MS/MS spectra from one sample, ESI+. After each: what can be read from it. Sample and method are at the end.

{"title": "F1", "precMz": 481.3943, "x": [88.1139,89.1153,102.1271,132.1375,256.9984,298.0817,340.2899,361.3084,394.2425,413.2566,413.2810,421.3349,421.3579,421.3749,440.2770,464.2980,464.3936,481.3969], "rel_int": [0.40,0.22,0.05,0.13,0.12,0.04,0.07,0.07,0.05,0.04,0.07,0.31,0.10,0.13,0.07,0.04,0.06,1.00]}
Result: Losses from the precursor: C2H4O2 to 421.3749. Small ions: 132.1375 C7H18NO+, 102.1271 C6H16N+. RT 270 s.

{"title": "F2", "precMz": 959.6125, "x": [339.2893,462.2979,480.3086,959.6102], "rel_int": [0.21,0.12,0.77,1.00], "annotation": ["C21H39O3+","","","C46H93N2O14P2+ (precursor)"]}
Result: Best ion formula, uncertain: C46H93N2O14P2+. Class: Glycerophospholipids. Confidence 0.77. RT 106 s.

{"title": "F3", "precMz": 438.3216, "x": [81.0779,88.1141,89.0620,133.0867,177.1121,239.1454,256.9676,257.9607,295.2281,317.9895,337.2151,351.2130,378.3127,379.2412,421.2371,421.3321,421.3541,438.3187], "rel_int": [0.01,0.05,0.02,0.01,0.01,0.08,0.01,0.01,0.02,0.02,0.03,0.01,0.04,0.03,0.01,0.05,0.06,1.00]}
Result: Small ions: 133.0867 C6H13O3+. RT 55 s.

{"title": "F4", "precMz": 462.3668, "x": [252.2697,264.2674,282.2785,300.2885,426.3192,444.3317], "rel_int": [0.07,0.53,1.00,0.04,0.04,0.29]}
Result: Tentative formulas, best first: C27H48N3O3+, score 0.26. RT 77 s.

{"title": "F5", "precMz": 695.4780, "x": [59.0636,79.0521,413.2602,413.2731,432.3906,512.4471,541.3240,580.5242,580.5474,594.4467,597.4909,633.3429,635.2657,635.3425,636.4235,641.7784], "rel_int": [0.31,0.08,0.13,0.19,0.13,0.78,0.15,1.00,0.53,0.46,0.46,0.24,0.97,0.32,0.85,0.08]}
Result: Best ion formula, uncertain: C45H63N2O4+. This ion alone may not settle the call. RT 281 s.

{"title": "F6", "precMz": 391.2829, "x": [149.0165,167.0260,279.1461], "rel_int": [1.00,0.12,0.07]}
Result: Best ion formula, uncertain: C24H39O4+. Much of the strong signal is not assigned to this ion. RT 7 s.

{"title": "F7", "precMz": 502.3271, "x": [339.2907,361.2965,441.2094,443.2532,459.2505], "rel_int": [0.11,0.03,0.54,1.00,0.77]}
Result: Probably LPC O-16:1, C24H50NO6P, as [M+Na]+. RT 119 s.

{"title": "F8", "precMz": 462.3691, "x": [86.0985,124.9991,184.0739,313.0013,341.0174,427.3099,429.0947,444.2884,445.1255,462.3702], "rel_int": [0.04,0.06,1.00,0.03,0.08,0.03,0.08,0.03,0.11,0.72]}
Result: Tentative formulas, best first: C25H53NO4P+, score 0.09. RT 152 s.

{"title": "F9", "precMz": 788.6156, "x": [184.0743,397.2937,398.2971,603.5344,728.5327,788.6121], "rel_int": [0.12,0.04,0.04,0.24,0.01,1.00], "annotation": ["","C23H41O5+","","C39H71O4+","","C44H87NO8P+ (precursor)"]}
Result: Ion C44H87NO8P+, likely [M+H]+ of C44H86NO8P; structure open. Confidence 0.72. RT 220 s.

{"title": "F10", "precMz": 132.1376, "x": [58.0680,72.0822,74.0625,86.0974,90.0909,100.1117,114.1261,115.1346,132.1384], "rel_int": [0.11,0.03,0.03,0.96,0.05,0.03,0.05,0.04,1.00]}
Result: Best ion formula, uncertain: C7H18NO+. The call may need more than this one scan. RT 25 s.

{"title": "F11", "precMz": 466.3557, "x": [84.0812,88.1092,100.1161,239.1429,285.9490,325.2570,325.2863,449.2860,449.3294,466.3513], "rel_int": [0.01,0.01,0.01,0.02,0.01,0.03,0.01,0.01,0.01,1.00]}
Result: Losses from the precursor: NH3 to 449.3294. Small ions: 84.0812 C5H10N+. Often a marker: 84.0812 (lysine or pipecolate immonium); isomers are possible. RT 72 s.

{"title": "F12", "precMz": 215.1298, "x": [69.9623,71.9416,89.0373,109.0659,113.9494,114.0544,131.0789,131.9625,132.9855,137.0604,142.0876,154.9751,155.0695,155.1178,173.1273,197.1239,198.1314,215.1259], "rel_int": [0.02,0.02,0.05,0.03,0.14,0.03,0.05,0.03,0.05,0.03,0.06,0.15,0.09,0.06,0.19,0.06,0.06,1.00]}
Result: Unassigned. RT 21 s.

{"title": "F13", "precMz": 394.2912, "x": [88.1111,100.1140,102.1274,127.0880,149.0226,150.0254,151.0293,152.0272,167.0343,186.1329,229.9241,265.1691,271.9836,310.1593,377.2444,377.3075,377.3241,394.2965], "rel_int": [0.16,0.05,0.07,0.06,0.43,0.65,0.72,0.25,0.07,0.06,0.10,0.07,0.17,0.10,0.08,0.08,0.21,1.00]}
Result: Small ions: 102.1274 C6H16N+, 88.1111 C5H14N+. RT 277 s.

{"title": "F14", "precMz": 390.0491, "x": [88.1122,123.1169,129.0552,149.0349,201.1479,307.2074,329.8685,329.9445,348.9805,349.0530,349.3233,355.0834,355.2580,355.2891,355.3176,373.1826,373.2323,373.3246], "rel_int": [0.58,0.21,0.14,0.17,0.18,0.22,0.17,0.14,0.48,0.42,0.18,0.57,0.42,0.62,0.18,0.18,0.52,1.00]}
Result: Small ions: 129.0552 C6H9O3+, 123.1169 C9H15+, 88.1122 C5H14N+. RT 211 s.

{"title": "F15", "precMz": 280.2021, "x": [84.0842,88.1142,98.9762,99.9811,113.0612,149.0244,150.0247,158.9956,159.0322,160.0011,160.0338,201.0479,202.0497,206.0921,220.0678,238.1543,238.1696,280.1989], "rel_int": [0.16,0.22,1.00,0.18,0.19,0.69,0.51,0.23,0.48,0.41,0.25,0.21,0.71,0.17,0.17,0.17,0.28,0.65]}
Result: Losses from the precursor: C3H6 to 238.1543. RT 197 s.

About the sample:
Organism: Mus musculus
Study design: Lipidomics of plasma, kidney, sciatic nerve and retina from control (db/m) and diabetic (db/db) mice. The study compares diabetic with control animals within each tissue to look at microvascular complications.
This injection: enos background: +/+; genotype: db/m; material: sciatic nerve; health: control
Study: Metabolomics Workbench ST000672 - GNPS - Diabetic Microvascular Plasma/Tissue Comparison (part II)
